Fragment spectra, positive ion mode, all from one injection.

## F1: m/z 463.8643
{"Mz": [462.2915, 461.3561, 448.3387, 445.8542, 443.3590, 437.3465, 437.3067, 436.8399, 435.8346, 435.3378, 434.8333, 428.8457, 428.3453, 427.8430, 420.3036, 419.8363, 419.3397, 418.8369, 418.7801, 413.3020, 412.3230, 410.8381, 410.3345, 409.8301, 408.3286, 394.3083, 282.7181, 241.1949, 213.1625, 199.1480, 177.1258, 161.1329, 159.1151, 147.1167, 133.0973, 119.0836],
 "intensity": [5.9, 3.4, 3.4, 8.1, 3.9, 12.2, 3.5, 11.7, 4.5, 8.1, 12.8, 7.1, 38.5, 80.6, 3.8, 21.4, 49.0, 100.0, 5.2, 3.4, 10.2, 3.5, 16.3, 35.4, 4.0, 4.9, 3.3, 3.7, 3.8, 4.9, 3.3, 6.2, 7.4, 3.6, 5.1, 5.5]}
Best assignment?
Mass differences fit 2 H2O to 427.8430, 3 H2O to 409.8301. No formula scored well. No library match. It comes off at 5.3 min.

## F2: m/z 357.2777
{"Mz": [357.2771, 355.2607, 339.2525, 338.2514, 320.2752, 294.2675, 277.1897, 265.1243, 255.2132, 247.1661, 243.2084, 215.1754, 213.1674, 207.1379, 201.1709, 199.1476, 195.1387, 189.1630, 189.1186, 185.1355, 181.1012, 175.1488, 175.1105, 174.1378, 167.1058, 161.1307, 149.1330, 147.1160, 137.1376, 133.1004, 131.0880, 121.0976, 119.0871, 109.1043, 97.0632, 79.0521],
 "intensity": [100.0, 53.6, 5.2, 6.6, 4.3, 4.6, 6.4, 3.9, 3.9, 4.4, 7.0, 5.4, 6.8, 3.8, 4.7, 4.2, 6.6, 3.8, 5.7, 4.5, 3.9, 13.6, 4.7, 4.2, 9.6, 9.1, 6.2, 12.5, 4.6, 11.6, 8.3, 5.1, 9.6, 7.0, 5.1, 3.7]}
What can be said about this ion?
Peaks explained: 167.1058 C10H15O2+, 147.1160 C11H15+, 133.1004 C10H13+. Ion formula probably C24H37O2+. It comes off at 5.3 min.

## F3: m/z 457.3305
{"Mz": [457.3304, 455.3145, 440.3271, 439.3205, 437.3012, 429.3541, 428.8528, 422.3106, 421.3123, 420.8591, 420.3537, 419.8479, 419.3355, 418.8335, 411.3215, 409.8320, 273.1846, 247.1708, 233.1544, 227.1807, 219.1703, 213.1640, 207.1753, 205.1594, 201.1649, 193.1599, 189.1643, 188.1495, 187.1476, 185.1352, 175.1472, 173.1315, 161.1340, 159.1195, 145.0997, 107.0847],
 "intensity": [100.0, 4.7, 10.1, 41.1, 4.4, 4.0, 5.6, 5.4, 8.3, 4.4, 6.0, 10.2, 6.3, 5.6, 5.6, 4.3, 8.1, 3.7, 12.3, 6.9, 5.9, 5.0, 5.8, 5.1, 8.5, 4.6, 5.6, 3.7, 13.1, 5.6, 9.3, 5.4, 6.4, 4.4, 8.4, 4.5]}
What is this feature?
Mass differences fit H2O to 439.3205. Composition C29H45O4+; not identified further. This scan alone may not settle the call. It comes off at 5.3 min.

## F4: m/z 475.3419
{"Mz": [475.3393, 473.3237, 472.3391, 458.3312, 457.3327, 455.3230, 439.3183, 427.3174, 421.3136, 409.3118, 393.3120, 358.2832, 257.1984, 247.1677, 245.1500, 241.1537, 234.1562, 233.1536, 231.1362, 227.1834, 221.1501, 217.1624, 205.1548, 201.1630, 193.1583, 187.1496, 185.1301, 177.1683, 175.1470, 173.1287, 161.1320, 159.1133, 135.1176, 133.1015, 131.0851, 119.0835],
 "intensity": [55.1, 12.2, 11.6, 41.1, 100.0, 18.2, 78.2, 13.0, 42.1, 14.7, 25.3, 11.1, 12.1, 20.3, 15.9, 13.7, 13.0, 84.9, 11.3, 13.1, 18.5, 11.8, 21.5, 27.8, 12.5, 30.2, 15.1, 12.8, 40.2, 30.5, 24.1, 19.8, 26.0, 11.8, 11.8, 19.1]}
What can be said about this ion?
Mass differences fit 2 H2O to 439.3183. Composition C29H47O5+; not identified further. This scan alone may not settle the call. It comes off at 5.3 min.

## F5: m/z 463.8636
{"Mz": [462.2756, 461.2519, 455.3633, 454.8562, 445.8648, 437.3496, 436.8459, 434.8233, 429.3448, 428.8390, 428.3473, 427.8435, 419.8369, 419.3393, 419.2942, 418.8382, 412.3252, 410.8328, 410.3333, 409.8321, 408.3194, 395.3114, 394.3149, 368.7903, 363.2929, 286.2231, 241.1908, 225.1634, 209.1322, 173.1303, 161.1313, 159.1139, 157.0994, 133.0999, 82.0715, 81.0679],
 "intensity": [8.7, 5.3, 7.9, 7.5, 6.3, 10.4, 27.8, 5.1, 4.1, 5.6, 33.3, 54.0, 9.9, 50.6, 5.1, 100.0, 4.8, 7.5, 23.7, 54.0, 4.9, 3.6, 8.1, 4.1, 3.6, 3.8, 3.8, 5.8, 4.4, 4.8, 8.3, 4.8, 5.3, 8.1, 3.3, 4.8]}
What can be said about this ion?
Mass differences fit 2 H2O to 427.8435, 3 H2O to 409.8321. Fragments with one fitting formula: 161.1313 C12H17+, 133.0999 C10H13+. No formula scored well. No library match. It comes off at 5.3 min.

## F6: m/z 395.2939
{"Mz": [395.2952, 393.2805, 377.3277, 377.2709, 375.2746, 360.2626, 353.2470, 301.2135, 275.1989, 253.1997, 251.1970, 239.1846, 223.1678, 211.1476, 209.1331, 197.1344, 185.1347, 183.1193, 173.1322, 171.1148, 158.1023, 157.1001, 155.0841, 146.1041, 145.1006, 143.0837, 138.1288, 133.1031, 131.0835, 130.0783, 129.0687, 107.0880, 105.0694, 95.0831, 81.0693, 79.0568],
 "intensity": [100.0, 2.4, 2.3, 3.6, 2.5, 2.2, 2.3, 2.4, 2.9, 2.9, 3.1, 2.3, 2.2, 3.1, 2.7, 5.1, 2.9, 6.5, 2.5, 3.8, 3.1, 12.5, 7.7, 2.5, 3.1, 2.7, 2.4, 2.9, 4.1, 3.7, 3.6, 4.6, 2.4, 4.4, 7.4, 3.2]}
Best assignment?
Mass differences fit C3H6 to 353.2470. Peaks explained: 157.1001 C12H13+, 155.0841 C12H11+. Ion formula probably C27H39O2+. It comes off at 5.4 min.

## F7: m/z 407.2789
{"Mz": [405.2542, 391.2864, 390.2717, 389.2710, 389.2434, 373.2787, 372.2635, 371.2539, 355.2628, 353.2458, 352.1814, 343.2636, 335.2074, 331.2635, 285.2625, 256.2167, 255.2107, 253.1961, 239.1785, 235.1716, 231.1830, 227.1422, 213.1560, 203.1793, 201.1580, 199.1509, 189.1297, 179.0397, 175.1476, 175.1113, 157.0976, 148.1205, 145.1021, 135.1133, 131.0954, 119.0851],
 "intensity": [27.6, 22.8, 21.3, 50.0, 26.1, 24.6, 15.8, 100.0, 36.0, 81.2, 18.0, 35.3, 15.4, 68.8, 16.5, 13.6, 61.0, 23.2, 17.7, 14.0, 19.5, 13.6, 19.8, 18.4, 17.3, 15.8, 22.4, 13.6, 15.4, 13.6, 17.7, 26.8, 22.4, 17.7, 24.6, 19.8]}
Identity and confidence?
Mass differences fit 3 H2O to 353.2458, CH2O2 + H2O to 343.2636. Peaks explained: 371.2539 C24H35O3+, 353.2458 C24H33O2+, 331.2635 C22H35O2+. Composition C24H39O5+; not identified further. It comes off at 5.2 min.

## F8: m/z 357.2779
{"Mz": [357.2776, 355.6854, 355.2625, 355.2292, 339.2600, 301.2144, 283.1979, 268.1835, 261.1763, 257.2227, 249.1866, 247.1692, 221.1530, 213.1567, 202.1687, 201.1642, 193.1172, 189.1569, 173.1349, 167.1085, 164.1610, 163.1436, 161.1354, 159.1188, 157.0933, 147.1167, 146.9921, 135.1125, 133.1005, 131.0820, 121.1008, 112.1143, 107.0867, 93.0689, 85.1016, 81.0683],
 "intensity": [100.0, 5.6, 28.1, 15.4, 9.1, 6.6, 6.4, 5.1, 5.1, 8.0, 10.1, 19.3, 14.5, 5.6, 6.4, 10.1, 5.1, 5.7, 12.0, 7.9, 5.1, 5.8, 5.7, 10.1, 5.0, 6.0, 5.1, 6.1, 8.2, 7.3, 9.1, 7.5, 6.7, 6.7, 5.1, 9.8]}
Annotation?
Mass differences fit C4H8 to 301.2144. Main product ions: 247.1692 C16H23O2+, 221.1530 C14H21O2+, 201.1642 C15H21+, 121.1008 C9H13+. Composition C24H37O2+; not identified further. It comes off at 5.2 min.

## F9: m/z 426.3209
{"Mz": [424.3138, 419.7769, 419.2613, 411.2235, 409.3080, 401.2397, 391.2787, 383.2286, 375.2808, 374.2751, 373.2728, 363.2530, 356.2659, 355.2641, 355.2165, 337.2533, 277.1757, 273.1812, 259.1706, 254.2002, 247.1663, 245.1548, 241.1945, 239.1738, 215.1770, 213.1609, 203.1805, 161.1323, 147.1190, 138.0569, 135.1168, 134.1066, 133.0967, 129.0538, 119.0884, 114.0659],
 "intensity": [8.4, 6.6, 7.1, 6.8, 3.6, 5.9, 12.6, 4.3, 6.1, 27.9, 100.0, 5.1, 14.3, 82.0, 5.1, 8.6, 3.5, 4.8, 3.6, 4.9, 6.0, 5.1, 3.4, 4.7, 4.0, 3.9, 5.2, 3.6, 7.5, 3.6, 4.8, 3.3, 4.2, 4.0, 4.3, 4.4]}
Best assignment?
Composition C24H44NO5+; not identified further. This scan alone may not settle the call. It comes off at 5.3 min.

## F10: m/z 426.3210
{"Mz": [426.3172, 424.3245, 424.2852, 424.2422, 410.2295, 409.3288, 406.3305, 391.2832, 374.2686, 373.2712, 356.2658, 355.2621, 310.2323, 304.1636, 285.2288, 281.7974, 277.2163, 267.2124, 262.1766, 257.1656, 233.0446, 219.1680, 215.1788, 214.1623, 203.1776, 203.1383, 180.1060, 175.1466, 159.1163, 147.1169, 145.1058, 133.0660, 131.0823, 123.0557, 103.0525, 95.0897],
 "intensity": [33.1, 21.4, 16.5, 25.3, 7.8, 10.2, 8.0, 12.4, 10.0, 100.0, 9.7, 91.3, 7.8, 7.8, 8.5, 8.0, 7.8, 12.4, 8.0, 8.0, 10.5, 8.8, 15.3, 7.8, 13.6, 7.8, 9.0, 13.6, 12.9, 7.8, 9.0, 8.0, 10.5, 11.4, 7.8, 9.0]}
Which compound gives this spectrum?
Mass differences fit H2O + NH3 to 391.2832. Fragments: 373.2712 C24H37O3+, 355.2621 C24H35O2+, 215.1788 C16H23+. Tentatively cholic acid, CC(CCC(=O)O)C1CCC2C3C(O)CC4CC(O)CCC4(C)C3CC(O)C12C or a related isomer (C24H40O5, [M+NH4]+). It comes off at 5.3 min.
Chance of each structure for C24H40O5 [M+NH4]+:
- Muricholic acid, CC(CCC(=O)O)C1CCC2C3C(O)C(O)C4CC(O)CCC4(C)C3CCC12C 0.25
- 1,3,12-Trihydroxycholan-24-oic acid, CC(CCC(=O)O)C1CCC2C3CCC4CC(O)CC(O)C4(C)C3CC(O)C12C 0.05
- cholic acid, CC(CCC(=O)O)C1CCC2C3C(O)CC4CC(O)CCC4(C)C3CC(O)C12C 0.04
- 1beta,3alpha,7alpha-Trihydroxy-5beta-cholan-24-oic Acid, CC(CCC(=O)O)C1CCC2C3C(O)CC4CC(O)CC(O)C4(C)C3CCC12C 0.03
- not listed 0.63

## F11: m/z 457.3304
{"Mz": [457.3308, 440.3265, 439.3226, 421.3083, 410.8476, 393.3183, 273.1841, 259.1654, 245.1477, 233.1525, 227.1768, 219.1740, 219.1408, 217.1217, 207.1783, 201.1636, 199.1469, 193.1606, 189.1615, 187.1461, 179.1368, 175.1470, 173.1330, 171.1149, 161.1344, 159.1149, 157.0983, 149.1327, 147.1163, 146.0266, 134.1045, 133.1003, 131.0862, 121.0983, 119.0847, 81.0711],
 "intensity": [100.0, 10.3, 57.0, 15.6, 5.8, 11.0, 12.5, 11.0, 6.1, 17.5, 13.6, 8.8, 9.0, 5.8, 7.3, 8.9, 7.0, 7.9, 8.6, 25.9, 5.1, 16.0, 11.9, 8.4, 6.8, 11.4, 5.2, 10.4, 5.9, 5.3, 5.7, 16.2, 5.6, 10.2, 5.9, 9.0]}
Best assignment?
Mass differences fit 2 H2O to 421.3083. Peaks explained: 421.3083 C29H41O2+, 233.1525 C15H21O2+, 227.1768 C17H23+, 187.1461 C14H19+, 175.1470 C13H19+, 133.1003 C10H13+. Composition C29H45O4+; not identified further. It comes off at 5.3 min.

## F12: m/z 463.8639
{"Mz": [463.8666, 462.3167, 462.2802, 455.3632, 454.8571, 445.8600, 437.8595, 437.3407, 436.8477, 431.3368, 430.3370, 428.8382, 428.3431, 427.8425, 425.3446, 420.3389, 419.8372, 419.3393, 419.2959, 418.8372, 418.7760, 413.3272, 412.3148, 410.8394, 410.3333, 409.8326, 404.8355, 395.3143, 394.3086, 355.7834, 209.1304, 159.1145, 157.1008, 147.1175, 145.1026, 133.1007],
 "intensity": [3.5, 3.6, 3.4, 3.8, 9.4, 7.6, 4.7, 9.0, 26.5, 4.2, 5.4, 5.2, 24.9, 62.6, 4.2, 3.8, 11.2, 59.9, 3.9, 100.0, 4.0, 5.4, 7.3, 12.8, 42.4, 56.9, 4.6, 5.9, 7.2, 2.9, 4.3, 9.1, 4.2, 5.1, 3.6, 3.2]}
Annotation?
Mass differences fit 2 H2O to 427.8425, 3 H2O to 409.8326. No formula scored well. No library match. It comes off at 5.3 min.

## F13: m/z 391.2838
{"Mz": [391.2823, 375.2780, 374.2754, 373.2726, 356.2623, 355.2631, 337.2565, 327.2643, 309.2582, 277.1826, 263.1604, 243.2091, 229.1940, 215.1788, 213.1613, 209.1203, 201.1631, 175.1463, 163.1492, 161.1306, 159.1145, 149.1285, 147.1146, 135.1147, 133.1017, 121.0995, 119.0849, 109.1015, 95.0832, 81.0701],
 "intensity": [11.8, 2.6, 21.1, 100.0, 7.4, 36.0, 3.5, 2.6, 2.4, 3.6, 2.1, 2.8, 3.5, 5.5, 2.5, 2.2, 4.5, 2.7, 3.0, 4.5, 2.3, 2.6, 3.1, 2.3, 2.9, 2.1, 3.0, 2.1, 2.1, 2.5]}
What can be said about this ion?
Mass differences fit H2O to 373.2726, 2 H2O to 355.2631. Tentatively cholic acid, CC(CCC(=O)O)C1CCC2C3C(O)CC4CC(O)CCC4(C)C3CC(O)C12C or a related isomer (C24H40O5, [M+H-H2O]+). Likely class: Steroids and steroid derivatives. It comes off at 5.3 min.
Chance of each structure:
- 3beta-Hydroxy-11-oxo-5beta-cholan-24-oic Acid, CC(CCC(=O)O)C1CCC2C3CCC4CC(O)CCC4(C)C3C(=O)CC12C as [M+H]+ 0.06
- cholic acid, CC(CCC(=O)O)C1CCC2C3C(O)CC4CC(O)CCC4(C)C3CC(O)C12C as [M+H-H2O]+ 0.04
- 3a,7k-chenodeoxy-cholic-acid, CC(CCC(=O)O)C1CCC2C3C(=O)CC4CC(O)CCC4(C)C3CCC12C as [M+H]+ 0.04
- not listed 0.86

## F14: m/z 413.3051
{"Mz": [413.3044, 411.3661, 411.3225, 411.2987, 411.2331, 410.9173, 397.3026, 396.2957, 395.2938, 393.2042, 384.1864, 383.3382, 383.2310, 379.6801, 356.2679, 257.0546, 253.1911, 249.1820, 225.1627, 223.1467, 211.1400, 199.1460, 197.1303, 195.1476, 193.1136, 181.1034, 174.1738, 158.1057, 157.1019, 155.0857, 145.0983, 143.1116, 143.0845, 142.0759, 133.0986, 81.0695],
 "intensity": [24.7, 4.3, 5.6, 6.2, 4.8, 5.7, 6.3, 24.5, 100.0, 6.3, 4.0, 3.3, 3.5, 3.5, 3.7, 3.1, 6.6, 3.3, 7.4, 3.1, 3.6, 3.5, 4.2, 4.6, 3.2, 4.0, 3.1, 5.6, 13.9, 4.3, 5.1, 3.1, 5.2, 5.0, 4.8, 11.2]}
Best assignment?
Mass differences fit H2O to 395.2938. Peaks explained: 395.2938 C27H39O2+, 81.0695 C6H9+. C27H41O3+; most likely C27H40O3 as [M+H]+. No structure assigned. Likely class: Steroids and steroid derivatives. It comes off at 5.4 min.

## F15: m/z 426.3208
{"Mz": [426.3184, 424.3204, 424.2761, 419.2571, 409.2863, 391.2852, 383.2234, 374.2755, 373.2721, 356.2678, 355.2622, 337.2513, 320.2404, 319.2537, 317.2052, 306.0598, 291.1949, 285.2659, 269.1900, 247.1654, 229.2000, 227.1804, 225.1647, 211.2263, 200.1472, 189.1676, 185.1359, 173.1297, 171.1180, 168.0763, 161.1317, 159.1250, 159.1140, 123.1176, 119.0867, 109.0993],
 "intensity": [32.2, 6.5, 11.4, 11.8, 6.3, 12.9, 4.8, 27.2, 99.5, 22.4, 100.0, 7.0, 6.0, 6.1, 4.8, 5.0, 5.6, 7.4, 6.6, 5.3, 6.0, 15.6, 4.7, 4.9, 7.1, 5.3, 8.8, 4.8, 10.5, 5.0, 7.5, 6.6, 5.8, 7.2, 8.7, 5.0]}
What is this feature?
[M+NH4]+ of C24H40O5; probably cholic acid, CC(CCC(=O)O)C1CCC2C3C(O)CC4CC(O)CCC4(C)C3CC(O)C12C or a near isomer. It comes off at 5.3 min.
Chance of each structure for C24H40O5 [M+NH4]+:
- cholic acid, CC(CCC(=O)O)C1CCC2C3C(O)CC4CC(O)CCC4(C)C3CC(O)C12C 0.34
- Muricholic acid, CC(CCC(=O)O)C1CCC2C3C(O)C(O)C4CC(O)CCC4(C)C3CCC12C 0.16
- 1,3,12-Trihydroxycholan-24-oic acid, CC(CCC(=O)O)C1CCC2C3CCC4CC(O)CC(O)C4(C)C3CC(O)C12C 0.05
- avicholic acid, CC(CCC(=O)O)C1C(O)CC2C3C(O)CC4CC(O)CCC4(C)C3CCC21C 0.04
- 6a,12a-Dihydroxylithocholic acid, CC(CCC(=O)O)C1CCC2C3CC(O)C4CC(O)CCC4(C)C3CC(O)C12C 0.04
- not listed 0.37

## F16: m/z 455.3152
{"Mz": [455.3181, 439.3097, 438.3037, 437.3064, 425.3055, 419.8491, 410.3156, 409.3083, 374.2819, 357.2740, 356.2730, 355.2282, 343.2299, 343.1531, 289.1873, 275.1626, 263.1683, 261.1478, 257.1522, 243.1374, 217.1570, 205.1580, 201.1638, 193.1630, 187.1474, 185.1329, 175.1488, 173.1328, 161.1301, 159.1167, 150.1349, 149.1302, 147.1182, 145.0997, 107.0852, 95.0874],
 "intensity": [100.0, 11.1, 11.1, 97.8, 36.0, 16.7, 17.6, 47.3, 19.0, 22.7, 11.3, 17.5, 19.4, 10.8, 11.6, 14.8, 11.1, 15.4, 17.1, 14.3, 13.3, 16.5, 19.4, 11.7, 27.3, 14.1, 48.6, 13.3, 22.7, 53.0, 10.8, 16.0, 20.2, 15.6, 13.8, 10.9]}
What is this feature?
Mass differences fit CH2O to 425.3055, CH2O2 to 409.3083. Fragments with one fitting formula: 173.1328 C13H17+, 159.1167 C12H15+, 107.0852 C8H11+. No formula scored well. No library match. It comes off at 5.3 min.

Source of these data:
Organism: Mus musculus
Mass spectrometer: Bruker impact HD (Q-TOF)
Preparation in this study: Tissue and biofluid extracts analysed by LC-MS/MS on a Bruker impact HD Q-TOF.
Sample metadata: material: feces; time: embryonic day 17.5; treatment: saline (vehicle control)
Dataset: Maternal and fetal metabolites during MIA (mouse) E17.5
Tags: Microbiome, pregnancy, fetomaternal
Repository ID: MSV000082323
